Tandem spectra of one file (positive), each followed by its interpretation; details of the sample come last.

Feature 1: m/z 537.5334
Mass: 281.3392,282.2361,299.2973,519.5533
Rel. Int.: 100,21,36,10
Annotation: Best ion formula, uncertain: C34H69N2O2+. This scan alone may not settle the call. Much of the strong signal is not assigned to this ion. Retention time: 57.3 min.

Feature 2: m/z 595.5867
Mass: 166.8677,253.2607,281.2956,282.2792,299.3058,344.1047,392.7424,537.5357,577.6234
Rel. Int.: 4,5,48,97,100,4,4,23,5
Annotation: Ranked ion formulas (unconfirmed): C36H75N4O2+ (score 0.50, explains 75%). The first would be C36H74N4O2 as [M+H]+. If C36H75N4O2+: fragments: 537.5357 C34H69N2O2+, 299.3058 C18H39N2O+, 282.2792 C18H36NO+, 281.2956 C18H37N2+. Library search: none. Retention time: 57.4 min.

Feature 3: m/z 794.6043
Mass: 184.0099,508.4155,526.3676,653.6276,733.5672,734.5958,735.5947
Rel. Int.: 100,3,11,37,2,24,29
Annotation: Best ion formula, uncertain: C46H85NO7P+. This scan alone may not settle the call. Retention time: 57.5 min.

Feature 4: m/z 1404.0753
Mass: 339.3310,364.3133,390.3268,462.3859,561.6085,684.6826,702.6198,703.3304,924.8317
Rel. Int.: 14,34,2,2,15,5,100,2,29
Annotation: Best ion formula, uncertain: C78H153N2O14P2+. This ion alone may not settle the call. Much of the strong signal is not assigned to this ion. Retention time: 57.6 min.

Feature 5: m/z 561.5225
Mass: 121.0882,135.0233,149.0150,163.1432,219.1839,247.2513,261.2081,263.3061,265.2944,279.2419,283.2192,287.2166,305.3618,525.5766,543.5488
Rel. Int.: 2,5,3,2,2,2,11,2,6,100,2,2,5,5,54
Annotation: Best ion formula, uncertain: C37H69O3+. This scan alone may not settle the call. Much of the strong signal is not assigned to this ion. Retention time: 57.6 min.

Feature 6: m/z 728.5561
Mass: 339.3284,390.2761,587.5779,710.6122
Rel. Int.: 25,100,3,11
assignment: -,C20H41NO4P+,-,-
Annotation: Likely the lipid PE O-36:3 (C41H78NO7P, [M+H]+). This scan alone may not settle the call. Confidence 0.83. Retention time: 57.7 min.

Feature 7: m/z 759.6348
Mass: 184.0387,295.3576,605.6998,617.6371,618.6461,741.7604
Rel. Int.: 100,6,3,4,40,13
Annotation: Best ion formula, uncertain: C43H88N2O6P+. This scan alone may not settle the call. Retention time: 57.8 min.

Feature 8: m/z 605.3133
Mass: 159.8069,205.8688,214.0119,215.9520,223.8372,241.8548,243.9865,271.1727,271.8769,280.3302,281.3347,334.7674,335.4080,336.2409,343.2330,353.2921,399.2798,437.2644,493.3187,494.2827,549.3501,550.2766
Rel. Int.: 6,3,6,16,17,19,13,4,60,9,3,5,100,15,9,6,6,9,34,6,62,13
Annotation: Composition C33H51O6P2+; not identified further. This scan alone may not settle the call. Much of the strong signal is not assigned to this ion. Retention time: 57.8 min.

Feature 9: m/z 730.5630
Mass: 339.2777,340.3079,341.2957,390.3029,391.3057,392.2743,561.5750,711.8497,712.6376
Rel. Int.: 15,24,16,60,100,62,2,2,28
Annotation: Best ion formula, uncertain: C41H79NO7P+. What was isolated is the M+2 isotope of that ion. Retention time: 57.9 min.

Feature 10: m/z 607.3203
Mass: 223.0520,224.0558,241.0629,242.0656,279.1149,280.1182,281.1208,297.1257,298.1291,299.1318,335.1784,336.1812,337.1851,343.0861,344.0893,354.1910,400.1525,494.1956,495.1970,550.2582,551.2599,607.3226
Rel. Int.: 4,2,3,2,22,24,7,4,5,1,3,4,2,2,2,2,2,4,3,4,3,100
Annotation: Best ion formula, uncertain: C33H51O6P2+. What was isolated is the M+2 isotope of that ion. Retention time: 57.9 min.

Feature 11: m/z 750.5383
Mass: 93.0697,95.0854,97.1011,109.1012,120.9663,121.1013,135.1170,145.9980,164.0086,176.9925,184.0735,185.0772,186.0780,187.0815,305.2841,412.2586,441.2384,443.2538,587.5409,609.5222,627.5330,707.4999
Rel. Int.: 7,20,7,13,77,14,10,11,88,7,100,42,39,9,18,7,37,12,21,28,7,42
assignment: C7H9+,C7H11+,C7H13+,C8H13+,-,C9H13+,C10H15+,C2H6NNaO3P+,C2H8NNaO4P+,C3H7NaO5P+,-,-,-,-,C21H37O+,C20H40NNaO4P+,C21H39NaO6P+,C21H41NaO6P+,C39H71O3+ (C2H7NNaO4P lost),C39H70NaO3+ (C2H8NO4P lost),C39H72NaO4+ (C2H6NO3P lost),C39H73NaO7P+ (C2H5N lost)
Annotation: Composition C41H78NNaO7P+; not identified further. Class: Glycerophospholipids. This scan alone may not settle the call. Confidence 0.92. Retention time: 57.9 min.

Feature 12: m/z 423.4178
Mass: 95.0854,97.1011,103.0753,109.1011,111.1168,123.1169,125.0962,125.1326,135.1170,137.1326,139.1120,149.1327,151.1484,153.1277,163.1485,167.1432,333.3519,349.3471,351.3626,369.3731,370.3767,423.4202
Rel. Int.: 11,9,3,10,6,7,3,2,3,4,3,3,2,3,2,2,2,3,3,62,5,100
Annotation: Ranked ion formulas (unconfirmed): C28H55O2+ (score 0.80, explains 95%). If C28H55O2+: peaks explained: 369.3731 C24H49O2+, 351.3626 C24H47O+, 349.3471 C24H45O+, 153.1277 C10H17O+, 149.1327 C11H17+, 139.1120 C9H15O+, 137.1326 C10H17+, 135.1170 C10H15+, 125.0962 C8H13O+, 123.1169 C9H15+, 111.1168 C8H15+, 109.1011 C8H13+, 103.0753 C5H11O2+, 97.1011 C7H13+, 95.0854 C7H11+. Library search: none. Retention time: 57.9 min.

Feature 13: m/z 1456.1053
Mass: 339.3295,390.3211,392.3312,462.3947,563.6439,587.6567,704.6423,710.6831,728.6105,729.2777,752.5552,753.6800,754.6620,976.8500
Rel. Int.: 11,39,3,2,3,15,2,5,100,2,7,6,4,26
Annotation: Best ion formula, uncertain: C82H157N2O14P2+. This ion alone may not settle the call. Much of the strong signal is not assigned to this ion. Retention time: 58.0 min.

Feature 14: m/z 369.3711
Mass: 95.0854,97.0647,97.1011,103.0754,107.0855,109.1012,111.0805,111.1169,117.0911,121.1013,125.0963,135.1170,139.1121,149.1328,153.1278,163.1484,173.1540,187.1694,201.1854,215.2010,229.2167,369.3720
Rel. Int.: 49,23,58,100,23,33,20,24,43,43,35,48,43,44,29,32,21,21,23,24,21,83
assignment: C7H11+,C6H9O+,C7H13+,C5H11O2+,C8H11+,C8H13+,C7H11O+,C8H15+,C6H13O2+,C9H13+,C8H13O+,C10H15+,C9H15O+,C11H17+,C10H17O+,C12H19+,C10H21O2+ (C14H28 lost),C11H23O2+ (C13H26 lost),C12H25O2+ (C12H24 lost),C13H27O2+ (C11H22 lost),C14H29O2+ (C10H20 lost),precursor
Annotation: Best ion formula, uncertain: C24H49O2+. Class: Fatty Acyls. Confidence 0.89. Retention time: 58.0 min.

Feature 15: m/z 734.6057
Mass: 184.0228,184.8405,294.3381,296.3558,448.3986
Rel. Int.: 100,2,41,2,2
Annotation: Best ion formula, uncertain: C41H85NO7P+. This scan alone may not settle the call. Retention time: 58.0 min.

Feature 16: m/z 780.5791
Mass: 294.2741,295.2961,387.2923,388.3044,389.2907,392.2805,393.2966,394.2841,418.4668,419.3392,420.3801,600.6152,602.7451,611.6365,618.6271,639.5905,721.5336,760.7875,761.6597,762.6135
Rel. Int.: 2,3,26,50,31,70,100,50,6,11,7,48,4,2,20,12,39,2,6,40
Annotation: Best ion formula, uncertain: C45H81NO7P+. What was isolated is the M+2 isotope of that ion. Retention time: 58.3 min.

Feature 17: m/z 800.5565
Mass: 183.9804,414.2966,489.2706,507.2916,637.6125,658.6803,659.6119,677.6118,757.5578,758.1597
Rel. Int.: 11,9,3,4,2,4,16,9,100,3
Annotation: Best ion formula, uncertain: C45H80NNaO7P+. This scan alone may not settle the call. Retention time: 58.5 min.

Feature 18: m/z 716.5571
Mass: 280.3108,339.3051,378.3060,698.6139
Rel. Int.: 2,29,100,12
assignment: -,C25H39+,-,-
Annotation: Composition C40H79NO7P+; not identified further. Class: Glycerophospholipids. This scan alone may not settle the call. Confidence 0.98. Retention time: 58.5 min.

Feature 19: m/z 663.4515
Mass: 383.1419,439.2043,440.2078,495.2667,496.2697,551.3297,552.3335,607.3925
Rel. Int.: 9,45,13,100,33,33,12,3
assignment: C22H24O4P+,C26H32O4P+,-,C30H40O4P+ (C12H24 lost),-,C34H48O4P+ (C8H16 lost),-,-
Annotation: [M+H]+ of C42H63O4P, probably Tris(2,4-di-tert-butylphenyl)phosphate, CC(C)(C)c1ccc(OP(=O)(Oc2ccc(C(C)(C)C)cc2C(C)(C)C)Oc2ccc(C(C)(C)C)cc2C(C)(C)C)c(C(C)(C)C)c1. Class: Organic phosphoric acids and derivatives. Confidence 0.84. Retention time: 58.6 min.
Ranked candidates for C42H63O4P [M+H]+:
- Tris(2,4-di-tert-butylphenyl)phosphate, CC(C)(C)c1ccc(OP(=O)(Oc2ccc(C(C)(C)C)cc2C(C)(C)C)Oc2ccc(C(C)(C)C)cc2C(C)(C)C)c(C(C)(C)C)c1: 84%
- none of these: 16%

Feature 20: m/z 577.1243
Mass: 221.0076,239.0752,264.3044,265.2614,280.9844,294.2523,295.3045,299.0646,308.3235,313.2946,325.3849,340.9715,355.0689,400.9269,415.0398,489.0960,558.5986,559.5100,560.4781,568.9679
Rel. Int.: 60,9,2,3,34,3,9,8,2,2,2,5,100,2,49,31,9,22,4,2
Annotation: Reads as siloxane background ion. This scan alone may not settle the call. Confidence 0.93. Retention time: 58.7 min.

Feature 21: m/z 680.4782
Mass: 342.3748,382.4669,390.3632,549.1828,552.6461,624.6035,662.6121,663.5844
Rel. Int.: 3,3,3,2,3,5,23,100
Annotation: Best ion formula, uncertain: C42H67NO4P+. This ion alone may not settle the call. Much of the strong signal is not assigned to this ion. Retention time: 58.7 min.

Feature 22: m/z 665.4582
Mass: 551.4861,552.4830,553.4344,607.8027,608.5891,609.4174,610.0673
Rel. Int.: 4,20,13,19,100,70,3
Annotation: Best ion formula, uncertain: C42H64O4P+. What was isolated is the M+2 isotope of that ion. Retention time: 58.7 min.

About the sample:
Organism: Homo sapiens
Mass spectrometer: LTQ Orbitrap Velos
Method: lipidomics, positive mode
Treatment: MERS-CoV delta4b mutant infection
Material: Calu-3 2B4 cells
Time: 12 hours
Study: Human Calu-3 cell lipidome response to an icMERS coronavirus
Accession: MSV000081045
